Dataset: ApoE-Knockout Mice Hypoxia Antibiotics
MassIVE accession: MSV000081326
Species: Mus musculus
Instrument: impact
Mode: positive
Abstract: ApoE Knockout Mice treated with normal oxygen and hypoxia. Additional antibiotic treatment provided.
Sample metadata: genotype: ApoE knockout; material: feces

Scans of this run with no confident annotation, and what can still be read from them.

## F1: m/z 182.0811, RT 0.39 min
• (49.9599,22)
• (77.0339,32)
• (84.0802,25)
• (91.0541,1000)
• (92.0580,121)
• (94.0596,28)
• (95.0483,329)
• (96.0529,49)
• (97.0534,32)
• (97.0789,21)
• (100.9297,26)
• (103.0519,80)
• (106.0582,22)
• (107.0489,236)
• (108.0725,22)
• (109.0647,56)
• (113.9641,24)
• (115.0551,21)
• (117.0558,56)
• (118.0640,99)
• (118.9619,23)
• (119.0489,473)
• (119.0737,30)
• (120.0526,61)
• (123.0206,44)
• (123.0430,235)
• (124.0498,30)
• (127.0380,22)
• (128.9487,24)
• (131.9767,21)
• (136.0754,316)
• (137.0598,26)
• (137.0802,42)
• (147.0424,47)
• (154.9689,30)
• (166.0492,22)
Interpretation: Losses from the precursor: CH2O2 to 136.0754, C2H5NO2 to 107.0489. Tentatively Tyrosine, NC(Cc1ccc(O)cc1)C(=O)O (C9H11NO3, [M+H]+). Likely class: Carboxylic acids and derivatives. Confidence 0.61.
Chance of each structure for C9H11NO3 [M+H]+: 61% Tyrosine, NC(Cc1ccc(O)cc1)C(=O)O; 39% none of these

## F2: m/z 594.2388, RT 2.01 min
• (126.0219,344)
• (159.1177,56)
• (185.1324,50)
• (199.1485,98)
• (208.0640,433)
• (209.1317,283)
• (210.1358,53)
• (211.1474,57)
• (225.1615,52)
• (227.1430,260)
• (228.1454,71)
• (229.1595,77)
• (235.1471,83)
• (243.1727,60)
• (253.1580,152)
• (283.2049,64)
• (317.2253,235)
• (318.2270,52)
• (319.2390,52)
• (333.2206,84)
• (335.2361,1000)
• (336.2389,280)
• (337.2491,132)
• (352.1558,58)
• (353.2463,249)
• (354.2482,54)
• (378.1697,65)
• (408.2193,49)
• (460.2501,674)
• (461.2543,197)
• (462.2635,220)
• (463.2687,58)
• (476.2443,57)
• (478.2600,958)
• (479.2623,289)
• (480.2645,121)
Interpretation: Likely formula C26H43NO10S2 ([M+H]+, ion C26H44NO10S2+). Likely class: Steroids and steroid derivatives. Confidence 0.86.
Chance of each structure for C26H43NO10S2 [M+H]+: 4% CC(CCC(=O)NCCS(=O)(=O)O)C1CCC2C3C(=O)CC4CC(OS(=O)(=O)O)CCC4(C)C3CC(O)C12C (in silico); 3% CC(CCC(=O)NCCS(=O)(=O)O)C1CCC2C3C(OS(=O)(=O)O)CC4CC(=O)CCC4(C)C3CC(O)C12C (in silico); 3% CC(CCC(=O)NCCS(=O)(=O)O)C1CCC2C3C(O)CC4CC(=O)CCC4(C)C3CC(OS(=O)(=O)O)C12C (in silico); 90% none of these

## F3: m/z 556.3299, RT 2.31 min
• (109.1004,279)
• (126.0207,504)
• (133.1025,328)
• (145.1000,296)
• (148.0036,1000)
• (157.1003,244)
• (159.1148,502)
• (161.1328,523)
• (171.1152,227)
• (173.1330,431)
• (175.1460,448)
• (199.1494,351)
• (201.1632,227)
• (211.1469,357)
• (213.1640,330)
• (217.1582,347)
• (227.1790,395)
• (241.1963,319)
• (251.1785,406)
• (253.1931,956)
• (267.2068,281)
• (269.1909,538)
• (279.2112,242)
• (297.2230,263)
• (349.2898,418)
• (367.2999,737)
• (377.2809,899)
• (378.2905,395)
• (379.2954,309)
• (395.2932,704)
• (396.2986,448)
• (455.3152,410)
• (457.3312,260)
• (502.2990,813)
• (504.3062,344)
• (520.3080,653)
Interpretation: Losses from the precursor: 2 H2O to 520.3080, 3 H2O to 502.2990. Likely formula C29H49NO7S ([M+H]+, ion C29H50NO7S+). Confidence 0.82.
Chance of each structure for C29H49NO7S [M+H]+: 7% CC(=CCCC(C)C1CCC2C3C(O)C(O)C4CC(O)CCC4(C)C3CCC12C)C(=O)NCCS(=O)(=O)O (in silico); 3% CC(CCCC(C)C1CCC2C3C(=O)CC4CC(O)CCC4(C)C3CC(O)C12C)C(=O)NCCS(=O)(=O)O (in silico); 90% none of these

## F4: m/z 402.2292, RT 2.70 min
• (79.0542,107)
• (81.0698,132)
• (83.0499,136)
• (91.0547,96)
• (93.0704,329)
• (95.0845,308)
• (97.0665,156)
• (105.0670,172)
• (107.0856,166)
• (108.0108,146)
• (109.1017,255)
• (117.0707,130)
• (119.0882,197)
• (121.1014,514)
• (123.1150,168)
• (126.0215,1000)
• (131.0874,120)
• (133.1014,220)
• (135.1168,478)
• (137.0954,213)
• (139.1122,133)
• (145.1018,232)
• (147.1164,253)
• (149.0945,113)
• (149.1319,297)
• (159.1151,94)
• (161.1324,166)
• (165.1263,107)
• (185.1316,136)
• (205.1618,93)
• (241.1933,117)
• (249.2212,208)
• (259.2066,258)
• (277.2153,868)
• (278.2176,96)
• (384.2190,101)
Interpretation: Losses from the precursor: H2O to 384.2190. Tentatively the lipid FA 18:3;O amide of taurine (C20H35NO5S, [M+H]+). Confidence 0.60.

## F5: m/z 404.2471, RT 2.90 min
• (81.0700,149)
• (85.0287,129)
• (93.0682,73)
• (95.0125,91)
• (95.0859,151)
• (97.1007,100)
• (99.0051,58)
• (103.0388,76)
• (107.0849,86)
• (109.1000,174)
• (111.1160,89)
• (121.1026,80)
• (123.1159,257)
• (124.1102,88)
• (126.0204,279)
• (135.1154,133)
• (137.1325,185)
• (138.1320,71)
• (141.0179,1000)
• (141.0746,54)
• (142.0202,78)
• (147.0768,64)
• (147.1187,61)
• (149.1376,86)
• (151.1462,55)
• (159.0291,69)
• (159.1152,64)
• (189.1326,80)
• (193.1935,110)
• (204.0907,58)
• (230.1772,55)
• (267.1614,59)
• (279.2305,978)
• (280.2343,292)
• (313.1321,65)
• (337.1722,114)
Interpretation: The ion is C20H38NO5S+. This scan alone may not settle the call. Confidence 0.97.

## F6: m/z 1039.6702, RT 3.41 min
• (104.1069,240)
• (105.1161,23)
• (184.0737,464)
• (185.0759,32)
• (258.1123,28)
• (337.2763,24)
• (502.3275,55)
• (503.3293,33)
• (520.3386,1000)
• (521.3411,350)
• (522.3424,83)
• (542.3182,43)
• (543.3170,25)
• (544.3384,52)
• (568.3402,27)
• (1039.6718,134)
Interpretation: Ion formula probably C52H101N2O14P2+. This scan alone may not settle the call. Some main peaks are unassigned, so the spectrum may be mixed.

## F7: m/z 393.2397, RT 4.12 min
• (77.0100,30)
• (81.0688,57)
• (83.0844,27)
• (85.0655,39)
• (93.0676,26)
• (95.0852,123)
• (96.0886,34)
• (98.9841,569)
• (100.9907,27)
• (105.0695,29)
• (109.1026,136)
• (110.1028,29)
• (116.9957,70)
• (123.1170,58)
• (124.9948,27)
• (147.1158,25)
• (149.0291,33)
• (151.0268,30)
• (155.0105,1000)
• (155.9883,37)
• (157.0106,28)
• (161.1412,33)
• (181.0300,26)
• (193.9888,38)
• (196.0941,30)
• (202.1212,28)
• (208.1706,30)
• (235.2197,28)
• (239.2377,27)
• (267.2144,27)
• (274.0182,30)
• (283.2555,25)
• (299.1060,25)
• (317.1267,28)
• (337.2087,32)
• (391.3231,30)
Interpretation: Ion formula probably C19H38O6P+. This scan alone may not settle the call. Confidence 0.83.

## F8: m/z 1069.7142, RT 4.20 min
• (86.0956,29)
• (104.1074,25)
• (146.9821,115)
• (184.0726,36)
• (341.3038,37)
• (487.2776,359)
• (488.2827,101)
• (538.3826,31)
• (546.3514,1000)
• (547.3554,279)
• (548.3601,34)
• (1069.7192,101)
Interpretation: The ion is C52H108N2NaO14P2+. Some main peaks are unassigned, so the spectrum may be mixed.

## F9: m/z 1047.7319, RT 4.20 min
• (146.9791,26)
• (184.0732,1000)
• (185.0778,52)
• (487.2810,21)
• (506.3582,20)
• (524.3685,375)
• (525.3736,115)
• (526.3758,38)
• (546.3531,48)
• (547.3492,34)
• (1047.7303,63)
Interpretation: Ion formula probably C52H109N2O14P2+. Likely class: Glycerophospholipids. Confidence 0.80.

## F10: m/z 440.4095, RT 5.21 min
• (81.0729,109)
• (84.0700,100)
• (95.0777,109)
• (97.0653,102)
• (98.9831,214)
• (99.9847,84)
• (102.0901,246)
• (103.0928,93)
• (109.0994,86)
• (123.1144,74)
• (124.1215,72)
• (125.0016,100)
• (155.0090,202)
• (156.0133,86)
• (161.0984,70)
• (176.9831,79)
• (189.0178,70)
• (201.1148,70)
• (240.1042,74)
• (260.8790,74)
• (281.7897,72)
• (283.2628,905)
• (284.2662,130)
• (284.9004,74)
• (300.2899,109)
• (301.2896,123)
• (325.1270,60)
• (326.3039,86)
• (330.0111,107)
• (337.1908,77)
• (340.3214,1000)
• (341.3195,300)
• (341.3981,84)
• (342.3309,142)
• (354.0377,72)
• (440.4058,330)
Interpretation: Ion formula probably C27H54NO3+. This scan alone may not settle the call. Confidence 0.88.

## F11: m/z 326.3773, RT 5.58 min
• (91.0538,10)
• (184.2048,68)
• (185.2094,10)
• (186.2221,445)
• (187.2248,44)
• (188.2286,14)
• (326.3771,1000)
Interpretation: [M]+ of C22H48N; a weak lead is Didecyl-dimethylammonium, CCCCCCCCCC[N+](C)(C)CCCCCCCCCC or something close to it. Likely class: Organonitrogen compounds. This scan alone may not settle the call. Confidence 0.54.
Chance of each structure for C22H48N [M]+: 54% Didecyl-dimethylammonium, CCCCCCCCCC[N+](C)(C)CCCCCCCCCC; 3% decyl-dimethyl-(8-methylnonyl)azanium, CCCCCCCCCC[N+](C)(C)CCCCCCCC(C)C; 43% none of these

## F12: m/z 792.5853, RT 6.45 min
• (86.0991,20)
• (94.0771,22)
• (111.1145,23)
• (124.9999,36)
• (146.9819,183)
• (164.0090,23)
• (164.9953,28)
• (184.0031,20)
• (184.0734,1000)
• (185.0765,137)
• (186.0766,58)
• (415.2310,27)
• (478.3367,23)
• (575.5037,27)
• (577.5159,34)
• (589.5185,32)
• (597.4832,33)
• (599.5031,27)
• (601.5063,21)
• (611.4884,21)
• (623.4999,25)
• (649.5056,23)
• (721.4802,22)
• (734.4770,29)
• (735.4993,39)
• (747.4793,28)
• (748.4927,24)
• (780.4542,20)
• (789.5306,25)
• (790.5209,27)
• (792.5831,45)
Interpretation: Likely formula C46H84NO8P ([M+H-H2O]+, ion C46H83NO7P+). Likely class: Glycerophospholipids. Confidence 0.83.

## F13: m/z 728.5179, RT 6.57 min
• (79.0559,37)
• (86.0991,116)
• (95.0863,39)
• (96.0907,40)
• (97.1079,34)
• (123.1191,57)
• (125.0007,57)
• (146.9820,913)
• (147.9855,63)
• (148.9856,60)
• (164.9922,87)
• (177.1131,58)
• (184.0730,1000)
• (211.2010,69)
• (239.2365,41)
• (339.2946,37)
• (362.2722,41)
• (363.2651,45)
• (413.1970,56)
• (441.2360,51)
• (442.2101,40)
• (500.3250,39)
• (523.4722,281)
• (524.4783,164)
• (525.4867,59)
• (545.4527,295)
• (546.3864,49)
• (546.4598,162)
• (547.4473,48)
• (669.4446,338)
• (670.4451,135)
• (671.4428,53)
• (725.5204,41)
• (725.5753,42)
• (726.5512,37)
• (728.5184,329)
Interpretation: Losses from the precursor: C3H9N to 669.4446. Assigned ions: 669.4446 C35H67NaO8P+, 545.4527 C33H62NaO4+, 525.4867 C33H65O4+, 523.4722 C33H63O4+, 164.9922 C2H7NaO5P+, 146.9820 C2H5NaO4P+. Ion formula probably C38H76NNaO8P+. Likely class: Glycerophospholipids. Confidence 0.75.

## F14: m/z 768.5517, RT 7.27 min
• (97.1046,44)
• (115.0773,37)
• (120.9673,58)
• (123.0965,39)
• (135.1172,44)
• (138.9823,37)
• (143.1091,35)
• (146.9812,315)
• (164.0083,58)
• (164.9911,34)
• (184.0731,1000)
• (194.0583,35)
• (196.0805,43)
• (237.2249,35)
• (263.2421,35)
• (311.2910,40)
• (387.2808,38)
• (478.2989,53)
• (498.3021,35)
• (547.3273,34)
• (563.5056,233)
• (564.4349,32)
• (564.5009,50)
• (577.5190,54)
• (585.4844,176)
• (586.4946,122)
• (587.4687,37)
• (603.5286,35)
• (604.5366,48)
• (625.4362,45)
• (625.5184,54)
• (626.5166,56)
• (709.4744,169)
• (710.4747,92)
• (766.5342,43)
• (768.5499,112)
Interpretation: Fragments: 710.4747 C39H69NO8P+, 586.4946 C34H69NO4P+, 585.4844 C38H65O4+, 577.5190 C37H69O4+, 184.0731 C5H15NO4P+, 120.9673 C2H2O4P+. Ion formula probably C43H79NO8P+. Confidence 0.52.

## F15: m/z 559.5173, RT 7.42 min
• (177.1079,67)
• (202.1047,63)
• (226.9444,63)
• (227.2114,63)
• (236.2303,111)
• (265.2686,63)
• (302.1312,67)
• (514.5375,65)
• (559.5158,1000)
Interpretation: Ion formula probably C34H68N2NaO2+. This ion alone may not settle the call.

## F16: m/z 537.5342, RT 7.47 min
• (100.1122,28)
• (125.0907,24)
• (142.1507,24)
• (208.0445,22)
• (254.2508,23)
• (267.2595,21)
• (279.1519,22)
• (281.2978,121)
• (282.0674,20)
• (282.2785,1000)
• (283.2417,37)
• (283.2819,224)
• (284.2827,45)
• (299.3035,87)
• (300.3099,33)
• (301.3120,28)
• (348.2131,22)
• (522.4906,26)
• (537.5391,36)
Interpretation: [M+H]+ of C34H68N2O2; a weak lead is N-[2-(hexadecanoylamino)ethyl]hexadecanamide, CCCCCCCCCCCCCCCC(=O)NCCNC(=O)CCCCCCCCCCCCCCC or something close to it. This scan alone may not settle the call. Confidence 0.70.
Chance of each structure for C34H68N2O2 [M+H]+: 70% N-[2-(hexadecanoylamino)ethyl]hexadecanamide, CCCCCCCCCCCCCCCC(=O)NCCNC(=O)CCCCCCCCCCCCCCC; 30% none of these

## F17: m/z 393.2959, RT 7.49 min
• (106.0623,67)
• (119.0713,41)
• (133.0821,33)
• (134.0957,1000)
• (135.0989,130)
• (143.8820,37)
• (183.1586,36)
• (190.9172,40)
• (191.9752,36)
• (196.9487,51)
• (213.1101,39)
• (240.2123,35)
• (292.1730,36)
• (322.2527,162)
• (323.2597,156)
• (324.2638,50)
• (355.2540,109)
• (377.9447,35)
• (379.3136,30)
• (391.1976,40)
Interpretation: Ion formula probably C22H42NaO4+. This scan alone may not settle the call. Some main peaks are unassigned, so the spectrum may be mixed.
